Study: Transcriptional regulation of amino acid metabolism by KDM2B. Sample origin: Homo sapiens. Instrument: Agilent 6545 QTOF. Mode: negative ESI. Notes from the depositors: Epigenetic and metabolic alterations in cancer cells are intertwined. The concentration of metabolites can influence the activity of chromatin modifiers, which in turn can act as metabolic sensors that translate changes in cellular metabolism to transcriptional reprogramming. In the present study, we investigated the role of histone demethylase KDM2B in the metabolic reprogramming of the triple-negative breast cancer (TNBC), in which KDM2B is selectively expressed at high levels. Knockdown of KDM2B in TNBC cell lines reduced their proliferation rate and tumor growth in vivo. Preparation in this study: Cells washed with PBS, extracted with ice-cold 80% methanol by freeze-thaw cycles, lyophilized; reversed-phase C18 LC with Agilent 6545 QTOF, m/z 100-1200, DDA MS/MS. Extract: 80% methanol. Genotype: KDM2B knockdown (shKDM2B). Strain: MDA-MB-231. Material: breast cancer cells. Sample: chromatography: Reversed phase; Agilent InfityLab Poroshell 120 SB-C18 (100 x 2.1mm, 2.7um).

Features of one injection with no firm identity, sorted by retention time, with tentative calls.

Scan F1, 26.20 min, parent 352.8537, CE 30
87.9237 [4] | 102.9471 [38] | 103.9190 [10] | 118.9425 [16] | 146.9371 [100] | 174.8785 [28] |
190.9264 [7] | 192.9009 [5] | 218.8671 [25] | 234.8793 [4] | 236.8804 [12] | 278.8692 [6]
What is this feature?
Likely inorganic or metal-containing ion. Confidence 0.80.

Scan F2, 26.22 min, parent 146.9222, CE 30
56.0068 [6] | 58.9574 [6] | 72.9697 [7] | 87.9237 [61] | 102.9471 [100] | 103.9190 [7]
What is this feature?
Likely inorganic or metal-containing ion. Confidence 0.80.

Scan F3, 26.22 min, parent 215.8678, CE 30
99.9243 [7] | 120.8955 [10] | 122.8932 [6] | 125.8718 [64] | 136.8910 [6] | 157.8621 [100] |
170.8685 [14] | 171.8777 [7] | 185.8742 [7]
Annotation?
Likely inorganic or metal-containing ion. Confidence 0.80.

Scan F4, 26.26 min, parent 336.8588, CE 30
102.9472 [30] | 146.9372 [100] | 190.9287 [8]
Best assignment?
Likely inorganic or metal-containing ion. Confidence 0.80.

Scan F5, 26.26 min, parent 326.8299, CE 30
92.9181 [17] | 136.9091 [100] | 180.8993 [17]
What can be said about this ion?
Likely inorganic or metal-containing ion. Confidence 0.80.

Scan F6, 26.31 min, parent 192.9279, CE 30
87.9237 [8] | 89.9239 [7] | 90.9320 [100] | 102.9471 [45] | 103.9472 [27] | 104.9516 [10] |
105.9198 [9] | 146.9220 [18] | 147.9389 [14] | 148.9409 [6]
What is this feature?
Likely inorganic or metal-containing ion. Confidence 0.80.

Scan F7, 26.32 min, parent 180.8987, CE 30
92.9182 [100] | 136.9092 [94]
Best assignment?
Likely inorganic or metal-containing ion. Confidence 0.80.

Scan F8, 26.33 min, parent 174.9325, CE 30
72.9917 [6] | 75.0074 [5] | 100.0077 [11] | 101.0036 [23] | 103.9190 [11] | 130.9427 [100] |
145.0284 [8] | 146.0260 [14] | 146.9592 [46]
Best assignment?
Likely iron adduct ion: FeC2N4ONa-. Confidence 0.77.

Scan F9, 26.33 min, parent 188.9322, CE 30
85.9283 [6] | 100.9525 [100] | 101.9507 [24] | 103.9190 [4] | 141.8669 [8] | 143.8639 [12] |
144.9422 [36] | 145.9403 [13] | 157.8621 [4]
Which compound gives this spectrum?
Likely inorganic or metal-containing ion. Confidence 0.80.

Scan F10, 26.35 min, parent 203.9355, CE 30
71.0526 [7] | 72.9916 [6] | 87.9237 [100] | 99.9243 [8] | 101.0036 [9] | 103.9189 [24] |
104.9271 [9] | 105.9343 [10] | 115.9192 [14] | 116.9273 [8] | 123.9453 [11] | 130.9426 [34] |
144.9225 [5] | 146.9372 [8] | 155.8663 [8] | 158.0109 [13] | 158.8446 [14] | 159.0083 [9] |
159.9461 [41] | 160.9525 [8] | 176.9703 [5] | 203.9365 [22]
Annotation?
Likely inorganic or metal-containing ion. Confidence 0.80.

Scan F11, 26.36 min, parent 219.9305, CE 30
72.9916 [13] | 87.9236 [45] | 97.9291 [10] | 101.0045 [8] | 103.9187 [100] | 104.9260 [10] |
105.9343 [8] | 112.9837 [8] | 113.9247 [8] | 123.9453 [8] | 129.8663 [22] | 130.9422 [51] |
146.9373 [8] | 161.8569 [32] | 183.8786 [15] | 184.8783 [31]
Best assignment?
Likely inorganic or metal-containing ion. Confidence 0.80.

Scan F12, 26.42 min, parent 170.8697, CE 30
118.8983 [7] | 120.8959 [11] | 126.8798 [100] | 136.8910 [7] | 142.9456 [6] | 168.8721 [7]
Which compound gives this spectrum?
Likely inorganic or metal-containing ion. Confidence 0.80.

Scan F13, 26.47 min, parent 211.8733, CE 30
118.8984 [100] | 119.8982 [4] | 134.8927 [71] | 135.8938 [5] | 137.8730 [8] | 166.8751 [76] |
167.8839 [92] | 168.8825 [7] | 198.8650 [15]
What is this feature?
Likely inorganic or metal-containing ion. Confidence 0.80.

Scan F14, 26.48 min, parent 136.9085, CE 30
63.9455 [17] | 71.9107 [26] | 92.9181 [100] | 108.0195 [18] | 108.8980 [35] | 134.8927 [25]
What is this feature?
Likely inorganic or metal-containing ion. Confidence 0.80.

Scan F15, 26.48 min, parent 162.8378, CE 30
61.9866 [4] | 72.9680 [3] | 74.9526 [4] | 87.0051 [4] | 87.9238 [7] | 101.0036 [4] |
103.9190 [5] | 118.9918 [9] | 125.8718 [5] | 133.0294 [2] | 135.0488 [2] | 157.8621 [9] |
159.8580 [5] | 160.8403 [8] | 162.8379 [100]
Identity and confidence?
Likely inorganic or metal-containing ion. Confidence 0.80.
